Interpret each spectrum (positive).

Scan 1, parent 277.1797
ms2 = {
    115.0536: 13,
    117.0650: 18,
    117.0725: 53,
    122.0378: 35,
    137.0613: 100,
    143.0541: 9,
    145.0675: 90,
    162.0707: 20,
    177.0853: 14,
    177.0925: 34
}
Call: Composition C17H25O3+; not identified further. This scan alone may not settle the call. Some main peaks are unassigned, so the spectrum may be mixed. Retention 2.4 min. Energy setting: 20.

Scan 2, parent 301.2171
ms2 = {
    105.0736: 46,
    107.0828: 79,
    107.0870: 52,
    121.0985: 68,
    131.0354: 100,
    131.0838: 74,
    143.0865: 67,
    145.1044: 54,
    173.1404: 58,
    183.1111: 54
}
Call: Fragments with one fitting formula: 107.0870 C8H11+. No formula scored well. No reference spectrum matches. Retention 2.4 min. Energy setting: 20.

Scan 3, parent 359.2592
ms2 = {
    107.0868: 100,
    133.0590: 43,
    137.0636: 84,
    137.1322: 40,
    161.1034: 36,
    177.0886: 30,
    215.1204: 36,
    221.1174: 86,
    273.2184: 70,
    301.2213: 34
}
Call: Fragments with one fitting formula: 107.0868 C8H11+. No formula scored well. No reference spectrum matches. Retention 2.4 min. Energy setting: 20.

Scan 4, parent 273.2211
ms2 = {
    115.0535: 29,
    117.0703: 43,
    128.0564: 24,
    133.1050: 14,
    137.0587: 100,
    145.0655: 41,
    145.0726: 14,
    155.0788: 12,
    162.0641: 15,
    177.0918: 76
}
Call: Ion formula probably C19H29O+. This scan alone may not settle the call. Some main peaks are unassigned, so the spectrum may be mixed. Retention 2.4 min. Energy setting: 20.

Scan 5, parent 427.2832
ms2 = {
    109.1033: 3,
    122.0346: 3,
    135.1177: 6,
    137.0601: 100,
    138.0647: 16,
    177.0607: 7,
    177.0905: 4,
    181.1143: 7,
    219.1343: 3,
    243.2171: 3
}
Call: Ion formula probably C27H39O4+. The call may need more than this one scan. Estimated probability 0.83. Retention 2.4 min. Energy setting: 20.
Peaks: 135.1177 C10H15+ | 137.0601 C8H9O2+

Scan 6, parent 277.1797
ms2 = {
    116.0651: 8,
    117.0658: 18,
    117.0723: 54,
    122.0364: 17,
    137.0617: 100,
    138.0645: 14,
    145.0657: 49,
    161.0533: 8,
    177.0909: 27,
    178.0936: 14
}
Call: Composition C17H25O3+; not identified further. This scan alone may not settle the call. Some main peaks are unassigned, so the spectrum may be mixed. Retention 2.5 min. Energy setting: 20.

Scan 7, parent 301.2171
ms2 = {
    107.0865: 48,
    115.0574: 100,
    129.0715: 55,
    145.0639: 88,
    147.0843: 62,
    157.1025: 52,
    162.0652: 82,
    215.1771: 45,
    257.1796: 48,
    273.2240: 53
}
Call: Ion formula probably C20H29O2+. This scan alone may not settle the call. Some main peaks are unassigned, so the spectrum may be mixed. Retention 2.5 min. Energy setting: 20.

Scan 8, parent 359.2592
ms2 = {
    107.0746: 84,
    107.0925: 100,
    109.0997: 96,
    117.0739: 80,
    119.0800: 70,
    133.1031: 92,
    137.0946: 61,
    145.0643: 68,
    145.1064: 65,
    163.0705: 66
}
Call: Fragments with one fitting formula: 119.0800 C4H11N2O2+. No formula scored well. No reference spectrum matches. Retention 2.5 min. Energy setting: 20.

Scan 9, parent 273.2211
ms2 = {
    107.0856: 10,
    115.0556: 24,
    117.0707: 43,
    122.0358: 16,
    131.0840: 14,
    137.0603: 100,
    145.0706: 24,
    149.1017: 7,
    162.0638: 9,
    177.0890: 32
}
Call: Ion formula probably C19H29O+. This scan alone may not settle the call. Some main peaks are unassigned, so the spectrum may be mixed. Retention 2.5 min. Energy setting: 20.

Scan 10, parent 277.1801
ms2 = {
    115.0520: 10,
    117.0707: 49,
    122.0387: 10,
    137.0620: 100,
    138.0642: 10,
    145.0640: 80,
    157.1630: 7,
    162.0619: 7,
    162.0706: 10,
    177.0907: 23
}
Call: Ion formula probably C17H25O3+. This scan alone may not settle the call. Estimated probability 0.84. Retention 2.5 min. Energy setting: 20.
Peaks: 117.0707 C9H9+ | 145.0640 C10H9O+ | 177.0907 C11H13O2+

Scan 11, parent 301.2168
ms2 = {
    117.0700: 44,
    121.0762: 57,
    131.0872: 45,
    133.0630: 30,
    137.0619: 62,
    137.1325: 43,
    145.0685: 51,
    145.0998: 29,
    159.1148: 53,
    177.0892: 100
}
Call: Ion formula probably C20H29O2+. Some main peaks are unassigned, so the spectrum may be mixed. Retention 2.5 min. Energy setting: 20.

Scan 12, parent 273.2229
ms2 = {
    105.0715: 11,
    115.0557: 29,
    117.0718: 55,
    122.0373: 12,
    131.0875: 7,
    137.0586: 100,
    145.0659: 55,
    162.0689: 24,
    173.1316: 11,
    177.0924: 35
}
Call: Ion formula probably C19H29O+. This scan alone may not settle the call. Some main peaks are unassigned, so the spectrum may be mixed. Retention 2.5 min. Energy setting: 20.

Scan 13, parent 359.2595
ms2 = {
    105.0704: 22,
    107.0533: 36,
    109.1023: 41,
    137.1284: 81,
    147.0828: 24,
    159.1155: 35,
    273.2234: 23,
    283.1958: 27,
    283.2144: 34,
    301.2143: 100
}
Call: Fragments with one fitting formula: 109.1023 C8H13+, 105.0704 C8H9+. No formula scored well. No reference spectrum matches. Retention 2.5 min. Energy setting: 20.

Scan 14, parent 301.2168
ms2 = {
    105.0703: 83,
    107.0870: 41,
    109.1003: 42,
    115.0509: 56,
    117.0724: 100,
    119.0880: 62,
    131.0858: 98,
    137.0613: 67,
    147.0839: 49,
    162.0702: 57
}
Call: Ion formula probably C20H29O2+. Some main peaks are unassigned, so the spectrum may be mixed. Retention 2.5 min. Energy setting: 20.

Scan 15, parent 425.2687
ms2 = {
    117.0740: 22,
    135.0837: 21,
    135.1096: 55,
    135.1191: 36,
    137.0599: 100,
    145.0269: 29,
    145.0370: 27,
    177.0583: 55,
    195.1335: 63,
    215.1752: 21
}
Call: No formula scored well. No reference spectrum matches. Retention 2.5 min. Energy setting: 20.

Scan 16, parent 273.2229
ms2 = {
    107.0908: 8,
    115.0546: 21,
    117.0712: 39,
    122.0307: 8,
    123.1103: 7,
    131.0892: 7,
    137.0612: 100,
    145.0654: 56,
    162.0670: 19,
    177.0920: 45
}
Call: Ion formula probably C19H29O+. This scan alone may not settle the call. Some main peaks are unassigned, so the spectrum may be mixed. Retention 2.5 min. Energy setting: 20.

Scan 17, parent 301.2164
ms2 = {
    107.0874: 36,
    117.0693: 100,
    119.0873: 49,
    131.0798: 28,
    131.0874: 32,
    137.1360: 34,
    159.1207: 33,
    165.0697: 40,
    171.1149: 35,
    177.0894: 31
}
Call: Composition C20H29O2+; not identified further. Some main peaks are unassigned, so the spectrum may be mixed. Retention 2.5 min. Energy setting: 20.

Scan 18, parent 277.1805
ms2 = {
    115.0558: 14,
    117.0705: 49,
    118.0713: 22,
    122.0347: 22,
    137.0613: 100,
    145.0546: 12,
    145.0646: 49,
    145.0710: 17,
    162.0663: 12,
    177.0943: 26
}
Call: Ion formula probably C17H25O3+. This scan alone may not settle the call. Some main peaks are unassigned, so the spectrum may be mixed. Retention 2.5 min. Energy setting: 20.

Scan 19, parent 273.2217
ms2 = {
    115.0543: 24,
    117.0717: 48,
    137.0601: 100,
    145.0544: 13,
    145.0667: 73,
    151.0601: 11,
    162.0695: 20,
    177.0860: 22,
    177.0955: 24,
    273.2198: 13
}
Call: Ion formula probably C19H29O+. This scan alone may not settle the call. Some main peaks are unassigned, so the spectrum may be mixed. Retention 2.5 min. Energy setting: 20.

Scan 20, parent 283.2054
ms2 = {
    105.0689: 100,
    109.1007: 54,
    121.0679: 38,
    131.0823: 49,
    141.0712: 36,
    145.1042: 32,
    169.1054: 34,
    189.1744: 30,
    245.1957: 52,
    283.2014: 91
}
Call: No formula scored well. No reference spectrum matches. Retention 2.5 min. Energy setting: 20.

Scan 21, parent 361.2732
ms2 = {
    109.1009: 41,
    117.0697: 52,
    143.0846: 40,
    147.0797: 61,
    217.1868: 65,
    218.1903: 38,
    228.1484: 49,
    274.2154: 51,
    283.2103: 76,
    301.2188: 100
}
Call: Ion formula probably C23H37O3+. Some main peaks are unassigned, so the spectrum may be mixed. Retention 2.5 min. Energy setting: 20.

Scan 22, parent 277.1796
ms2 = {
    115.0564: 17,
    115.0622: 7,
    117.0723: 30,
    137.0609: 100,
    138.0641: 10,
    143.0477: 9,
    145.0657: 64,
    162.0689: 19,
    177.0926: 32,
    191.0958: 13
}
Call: [M+H-H2O]+ of C17H26O4; probably 6-Gingerol, CCCCCC(O)CC(=O)CCc1ccc(O)c(OC)c1 or a near isomer. Class: Phenols. Estimated probability 0.83. Retention 2.5 min. Energy setting: 20.
Candidates for C17H26O4 [M+H-H2O]+, with the chance of each: 6-Gingerol, CCCCCC(O)CC(=O)CCc1ccc(O)c(OC)c1, p=41% | other, p=59%
Peaks: 137.0609 C8H9O2+ | 143.0477 C10H7O+ | 145.0657 C10H9O+ | 177.0926 C11H13O2+

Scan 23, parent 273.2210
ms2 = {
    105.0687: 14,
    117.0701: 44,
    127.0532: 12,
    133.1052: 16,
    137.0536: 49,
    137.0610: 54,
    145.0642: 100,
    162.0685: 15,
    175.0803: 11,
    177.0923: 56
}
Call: Ion formula probably C19H29O+. Some main peaks are unassigned, so the spectrum may be mixed. Retention 2.5 min. Energy setting: 20.

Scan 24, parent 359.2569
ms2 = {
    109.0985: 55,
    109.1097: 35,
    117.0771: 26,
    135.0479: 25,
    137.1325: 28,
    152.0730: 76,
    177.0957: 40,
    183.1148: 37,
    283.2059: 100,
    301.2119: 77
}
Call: Ion formula probably C23H35O3+. Some main peaks are unassigned, so the spectrum may be mixed. Retention 2.5 min. Energy setting: 20.

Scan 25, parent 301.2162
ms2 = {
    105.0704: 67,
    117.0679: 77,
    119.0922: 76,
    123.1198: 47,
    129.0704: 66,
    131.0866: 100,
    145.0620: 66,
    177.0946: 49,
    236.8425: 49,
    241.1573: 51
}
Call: Ion formula probably C20H29O2+. Some main peaks are unassigned, so the spectrum may be mixed. Retention 2.6 min. Energy setting: 20.

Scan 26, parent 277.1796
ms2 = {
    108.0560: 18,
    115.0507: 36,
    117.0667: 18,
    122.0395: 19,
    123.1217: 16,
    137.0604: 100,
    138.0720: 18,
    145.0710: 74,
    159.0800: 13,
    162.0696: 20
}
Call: Ion formula probably C17H25O3+. Some main peaks are unassigned, so the spectrum may be mixed. Retention 2.6 min. Energy setting: 20.

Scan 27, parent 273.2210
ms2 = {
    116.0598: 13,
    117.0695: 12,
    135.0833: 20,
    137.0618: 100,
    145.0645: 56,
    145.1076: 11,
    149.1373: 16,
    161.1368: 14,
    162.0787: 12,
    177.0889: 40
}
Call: Ion formula probably C19H29O+. This scan alone may not settle the call. Some main peaks are unassigned, so the spectrum may be mixed. Retention 2.6 min. Energy setting: 20.

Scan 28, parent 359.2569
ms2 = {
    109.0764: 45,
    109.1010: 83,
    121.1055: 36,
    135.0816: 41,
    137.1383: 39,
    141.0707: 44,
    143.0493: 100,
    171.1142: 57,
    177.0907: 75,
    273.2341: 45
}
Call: Fragments with one fitting formula: 141.0707 C11H9+, 109.0764 C6H9N2+. No formula scored well. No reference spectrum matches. Retention 2.6 min. Energy setting: 20.

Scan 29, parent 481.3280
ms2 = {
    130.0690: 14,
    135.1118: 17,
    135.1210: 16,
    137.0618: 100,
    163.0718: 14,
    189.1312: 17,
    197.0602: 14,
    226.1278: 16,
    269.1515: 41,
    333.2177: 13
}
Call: Fragments with one fitting formula: 135.1118 C5H15N2O2+. No formula scored well. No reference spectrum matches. Retention 2.6 min. Energy setting: 20.

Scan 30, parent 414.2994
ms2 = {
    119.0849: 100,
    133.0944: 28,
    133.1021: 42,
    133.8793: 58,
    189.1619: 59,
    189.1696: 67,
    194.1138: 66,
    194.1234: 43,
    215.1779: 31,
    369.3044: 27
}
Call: Composition C26H40NO3+; not identified further. This scan alone may not settle the call. Some main peaks are unassigned, so the spectrum may be mixed. Retention 2.6 min. Energy setting: 20.

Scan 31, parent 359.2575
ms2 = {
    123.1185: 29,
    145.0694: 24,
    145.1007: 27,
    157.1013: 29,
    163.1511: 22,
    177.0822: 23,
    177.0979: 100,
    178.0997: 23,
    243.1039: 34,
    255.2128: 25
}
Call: Ion formula probably C23H35O3+. Some main peaks are unassigned, so the spectrum may be mixed. Retention 2.6 min. Energy setting: 20.

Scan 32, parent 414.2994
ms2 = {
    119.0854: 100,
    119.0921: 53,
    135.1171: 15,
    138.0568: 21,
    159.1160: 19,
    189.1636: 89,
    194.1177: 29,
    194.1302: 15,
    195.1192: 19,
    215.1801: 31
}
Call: C26H40NO3+; most likely C26H39NO3 as [M+H]+. No structure assigned. Class: Prenol lipids. This scan alone may not settle the call. Estimated probability 0.86. Retention 2.6 min. Energy setting: 20.
Peaks: 119.0854 C9H11+ | 135.1171 C10H15+ | 159.1160 C12H15+ | 189.1636 C14H21+ | 194.1177 C11H16NO2+ | 215.1801 C16H23+

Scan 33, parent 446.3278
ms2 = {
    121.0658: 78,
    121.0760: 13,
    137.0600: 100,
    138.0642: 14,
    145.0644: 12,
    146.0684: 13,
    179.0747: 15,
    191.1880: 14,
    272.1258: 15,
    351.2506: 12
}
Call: Ion formula probably C27H44NO4+. Estimated probability 0.59. Retention 2.6 min. Energy setting: 20.
Peaks: 121.0658 C8H9O+ | 137.0600 C8H9O2+ | 145.0644 C10H9O+ | 351.2506 C21H35O4+

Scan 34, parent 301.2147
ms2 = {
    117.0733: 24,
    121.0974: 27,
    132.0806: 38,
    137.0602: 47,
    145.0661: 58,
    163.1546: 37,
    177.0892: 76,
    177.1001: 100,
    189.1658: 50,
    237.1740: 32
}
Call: Composition C20H29O2+; not identified further. This scan alone may not settle the call. Some main peaks are unassigned, so the spectrum may be mixed. Retention 2.6 min. Energy setting: 20.

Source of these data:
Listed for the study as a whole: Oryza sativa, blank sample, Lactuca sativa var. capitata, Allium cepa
Mass spectrometer: Waters Xevo G2 Q-Tof
Sample: organism: Zingiber officinale; tissue: rhizome
Study: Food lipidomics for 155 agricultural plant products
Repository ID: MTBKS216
